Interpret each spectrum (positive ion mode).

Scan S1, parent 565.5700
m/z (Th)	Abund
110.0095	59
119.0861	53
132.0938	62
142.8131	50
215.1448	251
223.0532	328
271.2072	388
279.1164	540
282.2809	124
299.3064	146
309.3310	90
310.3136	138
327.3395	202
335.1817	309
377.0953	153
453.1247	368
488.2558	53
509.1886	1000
Tentative composition C36H73N2O2+. Eluted at 2408 s.

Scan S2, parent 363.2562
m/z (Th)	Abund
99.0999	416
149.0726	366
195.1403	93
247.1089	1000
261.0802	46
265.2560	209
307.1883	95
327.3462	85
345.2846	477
Tentative composition C22H35O4+. Some main peaks are unassigned, so the spectrum may be mixed. Eluted at 2275 s.

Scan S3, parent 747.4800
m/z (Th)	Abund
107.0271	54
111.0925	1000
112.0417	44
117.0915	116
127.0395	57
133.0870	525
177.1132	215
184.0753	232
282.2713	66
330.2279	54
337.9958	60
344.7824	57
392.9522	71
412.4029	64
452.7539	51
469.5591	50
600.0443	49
By mass alone: 133.0870 C6H13O3+, 111.0925 C6H11N2+. Commonly read as 133.0870 (polyethylene glycol unit), though other structures fit. Eluted at 2359 s.

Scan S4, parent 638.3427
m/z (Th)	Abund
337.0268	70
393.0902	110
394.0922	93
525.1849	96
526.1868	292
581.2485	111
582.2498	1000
Tentative composition C33H54NO7P2+. This ion alone may not settle the call. Some main peaks are unassigned, so the spectrum may be mixed. Eluted at 2534 s.

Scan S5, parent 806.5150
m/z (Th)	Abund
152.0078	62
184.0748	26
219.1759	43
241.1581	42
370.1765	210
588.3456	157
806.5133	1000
Tentatively CC(C)Cc1cc(Cn2c(=O)n(Cc3cc(CC(C)C)c(O)c(C(C)(C)C)c3)c(=O)n(Cc3cc(CC(C)C)c(O)c(C(C)(C)C)c3)c2=O)cc(C(C)(C)C)c1O or a related isomer (C48H69N3O6, [M+Na]+). (p = 0.51). Eluted at 2443 s.
Assigned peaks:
  152.0078: C3H3N3NaO3+
  184.0748: C10H11NNaO+
  219.1759: C15H23O+
  241.1581: C15H22NaO+
  370.1765: C18H25N3NaO4+
  806.5133: C48H69N3NaO6+ (precursor)
Structure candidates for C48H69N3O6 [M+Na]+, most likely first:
  Irganox 3114, CC(C)(C)c1cc(Cn2c(=O)n(Cc3cc(C(C)(C)C)c(O)c(C(C)(C)C)c3)c(=O)n(Cc3cc(C(C)(C)C)c(O)c(C(C)(C)C)c3)c2=O)cc(C(C)(C)C)c1O, p=0.30
  CC(C)Cc1cc(Cn2c(=O)n(Cc3cc(CC(C)C)c(O)c(C(C)(C)C)c3)c(=O)n(Cc3cc(CC(C)C)c(O)c(C(C)(C)C)c3)c2=O)cc(C(C)(C)C)c1O, p=0.03
  not listed, p=0.67

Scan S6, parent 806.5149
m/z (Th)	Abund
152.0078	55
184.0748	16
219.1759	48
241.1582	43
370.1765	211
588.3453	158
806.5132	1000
Tentatively CC(C)Cc1cc(Cn2c(=O)n(Cc3cc(CC(C)C)c(O)c(C(C)(C)C)c3)c(=O)n(Cc3cc(CC(C)C)c(O)c(C(C)(C)C)c3)c2=O)cc(C(C)(C)C)c1O or a related isomer (C48H69N3O6, [M+Na]+). (p = 0.51). Eluted at 2320 s.
Assigned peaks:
  152.0078: C3H3N3NaO3+
  184.0748: C10H11NNaO+
  219.1759: C15H23O+
  241.1582: C15H22NaO+
  370.1765: C18H25N3NaO4+
  588.3453: C33H47N3NaO5+
  806.5132: C48H69N3NaO6+ (precursor)
Structure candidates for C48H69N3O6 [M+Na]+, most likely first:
  Irganox 3114, CC(C)(C)c1cc(Cn2c(=O)n(Cc3cc(C(C)(C)C)c(O)c(C(C)(C)C)c3)c(=O)n(Cc3cc(C(C)(C)C)c(O)c(C(C)(C)C)c3)c2=O)cc(C(C)(C)C)c1O, p=0.30
  CC(C)Cc1cc(Cn2c(=O)n(Cc3cc(CC(C)C)c(O)c(C(C)(C)C)c3)c(=O)n(Cc3cc(CC(C)C)c(O)c(C(C)(C)C)c3)c2=O)cc(C(C)(C)C)c1O, p=0.03
  not listed, p=0.67

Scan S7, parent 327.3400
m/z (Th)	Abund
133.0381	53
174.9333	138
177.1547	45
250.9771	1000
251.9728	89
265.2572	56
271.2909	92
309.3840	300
Composition C20H43N2O+; not identified further. A better scan would help confirm this. Some main peaks are unassigned, so the spectrum may be mixed. Eluted at 2266 s.

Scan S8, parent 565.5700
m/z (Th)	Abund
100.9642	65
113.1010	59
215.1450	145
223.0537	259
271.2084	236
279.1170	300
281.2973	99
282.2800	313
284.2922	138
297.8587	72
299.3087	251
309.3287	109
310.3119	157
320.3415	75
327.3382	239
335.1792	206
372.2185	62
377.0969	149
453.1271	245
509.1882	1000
Tentative composition C36H73N2O2+. Eluted at 2471 s.

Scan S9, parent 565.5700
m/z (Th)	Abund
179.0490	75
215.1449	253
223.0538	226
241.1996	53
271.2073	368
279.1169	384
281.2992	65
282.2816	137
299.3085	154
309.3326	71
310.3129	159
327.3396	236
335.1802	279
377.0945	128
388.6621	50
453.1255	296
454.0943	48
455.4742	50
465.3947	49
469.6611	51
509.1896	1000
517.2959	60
Tentative composition C36H73N2O2+. Eluted at 2283 s.

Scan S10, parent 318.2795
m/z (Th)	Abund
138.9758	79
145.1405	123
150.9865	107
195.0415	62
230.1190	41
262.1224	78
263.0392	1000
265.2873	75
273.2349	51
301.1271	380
Composition C19H37NNaO+; not identified further. This ion alone may not settle the call. Some main peaks are unassigned, so the spectrum may be mixed. Eluted at 2318 s.

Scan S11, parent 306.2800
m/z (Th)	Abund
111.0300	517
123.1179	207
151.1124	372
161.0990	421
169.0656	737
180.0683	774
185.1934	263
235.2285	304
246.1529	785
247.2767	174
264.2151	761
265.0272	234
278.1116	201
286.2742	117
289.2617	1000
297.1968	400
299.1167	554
Mass differences fit HF to 286.2742. By mass alone: 123.1179 C9H15+. Eluted at 2358 s.

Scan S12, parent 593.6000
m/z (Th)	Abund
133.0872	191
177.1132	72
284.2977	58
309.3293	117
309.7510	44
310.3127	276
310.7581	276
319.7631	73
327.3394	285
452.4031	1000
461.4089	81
Tentative composition C38H77N2O2+. Some main peaks are unassigned, so the spectrum may be mixed. Eluted at 2538 s.

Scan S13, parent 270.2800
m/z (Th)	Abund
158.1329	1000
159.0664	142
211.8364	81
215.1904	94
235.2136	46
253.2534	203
Mass differences fit NH3 to 253.2534. Eluted at 2530 s.

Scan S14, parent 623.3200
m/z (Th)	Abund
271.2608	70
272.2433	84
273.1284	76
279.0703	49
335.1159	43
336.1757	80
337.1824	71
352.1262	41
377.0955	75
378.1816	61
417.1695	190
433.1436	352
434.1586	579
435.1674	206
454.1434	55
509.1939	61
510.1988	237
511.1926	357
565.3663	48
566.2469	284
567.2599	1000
Tentative composition C29H48N2NaO11+. Eluted at 2519 s.

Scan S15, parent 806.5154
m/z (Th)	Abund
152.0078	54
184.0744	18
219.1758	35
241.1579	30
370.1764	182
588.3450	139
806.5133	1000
Tentatively CC(C)Cc1cc(Cn2c(=O)n(Cc3cc(CC(C)C)c(O)c(C(C)(C)C)c3)c(=O)n(Cc3cc(CC(C)C)c(O)c(C(C)(C)C)c3)c2=O)cc(C(C)(C)C)c1O or a related isomer (C48H69N3O6, [M+Na]+). (p = 0.51). Eluted at 2384 s.
Assigned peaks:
  152.0078: C3H3N3NaO3+
  184.0744: C10H11NNaO+
  219.1758: C15H23O+
  241.1579: C15H22NaO+
  370.1764: C18H25N3NaO4+
  588.3450: C33H47N3NaO5+
  806.5133: C48H69N3NaO6+ (precursor)
Structure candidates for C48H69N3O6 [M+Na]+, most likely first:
  Irganox 3114, CC(C)(C)c1cc(Cn2c(=O)n(Cc3cc(C(C)(C)C)c(O)c(C(C)(C)C)c3)c(=O)n(Cc3cc(C(C)(C)C)c(O)c(C(C)(C)C)c3)c2=O)cc(C(C)(C)C)c1O, p=0.30
  CC(C)Cc1cc(Cn2c(=O)n(Cc3cc(CC(C)C)c(O)c(C(C)(C)C)c3)c(=O)n(Cc3cc(CC(C)C)c(O)c(C(C)(C)C)c3)c2=O)cc(C(C)(C)C)c1O, p=0.03
  not listed, p=0.67

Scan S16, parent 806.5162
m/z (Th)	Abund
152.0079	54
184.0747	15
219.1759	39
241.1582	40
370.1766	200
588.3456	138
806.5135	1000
Tentatively CC(C)Cc1cc(Cn2c(=O)n(Cc3cc(CC(C)C)c(O)c(C(C)(C)C)c3)c(=O)n(Cc3cc(CC(C)C)c(O)c(C(C)(C)C)c3)c2=O)cc(C(C)(C)C)c1O or a related isomer (C48H69N3O6, [M+Na]+). Likely class: Benzene and substituted derivatives. (p = 0.51). Eluted at 2258 s.
Assigned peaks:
  152.0079: C3H3N3NaO3+
  184.0747: C10H11NNaO+
  219.1759: C15H23O+
  241.1582: C15H22NaO+
  370.1766: C18H25N3NaO4+
  588.3456: C33H47N3NaO5+
  806.5135: C48H69N3NaO6+ (precursor)
Structure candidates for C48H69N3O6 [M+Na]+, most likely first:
  Irganox 3114, CC(C)(C)c1cc(Cn2c(=O)n(Cc3cc(C(C)(C)C)c(O)c(C(C)(C)C)c3)c(=O)n(Cc3cc(C(C)(C)C)c(O)c(C(C)(C)C)c3)c2=O)cc(C(C)(C)C)c1O, p=0.30
  CC(C)Cc1cc(Cn2c(=O)n(Cc3cc(CC(C)C)c(O)c(C(C)(C)C)c3)c(=O)n(Cc3cc(CC(C)C)c(O)c(C(C)(C)C)c3)c2=O)cc(C(C)(C)C)c1O, p=0.03
  not listed, p=0.67

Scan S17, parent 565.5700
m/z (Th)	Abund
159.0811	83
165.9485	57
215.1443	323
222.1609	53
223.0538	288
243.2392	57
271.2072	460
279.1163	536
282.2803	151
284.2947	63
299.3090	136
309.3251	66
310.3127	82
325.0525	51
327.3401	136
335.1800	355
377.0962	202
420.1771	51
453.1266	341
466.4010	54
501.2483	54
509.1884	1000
Tentative composition C36H73N2O2+. Eluted at 2345 s.

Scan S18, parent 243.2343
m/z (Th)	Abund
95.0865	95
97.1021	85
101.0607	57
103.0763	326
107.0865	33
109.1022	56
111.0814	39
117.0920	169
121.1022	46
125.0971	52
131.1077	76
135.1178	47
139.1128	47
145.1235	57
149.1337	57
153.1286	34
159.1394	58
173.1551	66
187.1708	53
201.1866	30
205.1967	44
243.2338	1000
Likely formula C15H30O2 ([M+H]+, ion C15H31O2+). (p = 0.99). Eluted at 2412 s.
Assigned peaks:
  95.0865: C7H11+ (C8H20O2 lost)
  97.1021: C7H13+ (C8H18O2 lost)
  101.0607: C5H9O2+ (C10H22 lost)
  103.0763: C5H11O2+ (C10H20 lost)
  107.0865: C8H11+ (C7H20O2 lost)
  109.1022: C8H13+ (C7H18O2 lost)
  111.0814: C7H11O+ (C8H20O lost)
  117.0920: C6H13O2+ (C9H18 lost)
  121.1022: C9H13+ (C6H18O2 lost)
  125.0971: C8H13O+ (C7H18O lost)
  131.1077: C7H15O2+ (C8H16 lost)
  145.1235: C8H17O2+ (C7H14 lost)
  159.1394: C9H19O2+ (C6H12 lost)
  173.1551: C10H21O2+ (C5H10 lost)
  187.1708: C11H23O2+ (C4H8 lost)
  201.1866: C12H25O2+ (C3H6 lost)
  243.2338: C15H31O2+ (precursor)
Structure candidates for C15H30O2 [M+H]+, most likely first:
  Methyl tetradecanoate, CCCCCCCCCCCCCC(=O)OC, p=0.30
  not listed, p=0.70

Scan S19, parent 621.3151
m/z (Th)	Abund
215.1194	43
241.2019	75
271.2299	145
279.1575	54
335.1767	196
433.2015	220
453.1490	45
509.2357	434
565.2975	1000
Composition C33H51O7P2+; not identified further. A better scan would help confirm this. Eluted at 2486 s.

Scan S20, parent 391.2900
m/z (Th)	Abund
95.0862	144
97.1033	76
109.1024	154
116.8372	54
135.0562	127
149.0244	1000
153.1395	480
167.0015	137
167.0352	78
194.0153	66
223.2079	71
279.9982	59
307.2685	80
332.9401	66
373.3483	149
By mass alone: 153.1395 C9H17N2+, 109.1024 C8H13+, 95.0862 C7H11+. Eluted at 2531 s.

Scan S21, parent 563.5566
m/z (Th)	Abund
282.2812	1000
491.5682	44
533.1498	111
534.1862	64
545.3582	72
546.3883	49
Tentative composition C36H71N2O2+. (p = 0.88). Eluted at 2309 s.
Assigned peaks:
  282.2812: C18H36NO+

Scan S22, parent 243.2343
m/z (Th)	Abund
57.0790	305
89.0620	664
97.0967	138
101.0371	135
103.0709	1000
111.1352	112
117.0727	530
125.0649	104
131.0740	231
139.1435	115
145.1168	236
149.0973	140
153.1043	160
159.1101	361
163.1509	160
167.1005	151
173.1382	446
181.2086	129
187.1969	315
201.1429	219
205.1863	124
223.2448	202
Composition C15H31O2+; not identified further. A better scan would help confirm this. Some main peaks are unassigned, so the spectrum may be mixed. Eluted at 2413 s.

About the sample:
Species: Mus musculus
Instrument: LTQ Orbitrap Velos
Preparation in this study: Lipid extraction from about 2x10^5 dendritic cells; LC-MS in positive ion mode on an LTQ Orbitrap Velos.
Sample metadata: time: 4 h; method: lipidomics, positive mode, LTQ Orbitrap Velos; treatment: mock inoculum; material: dendritic cells
Title: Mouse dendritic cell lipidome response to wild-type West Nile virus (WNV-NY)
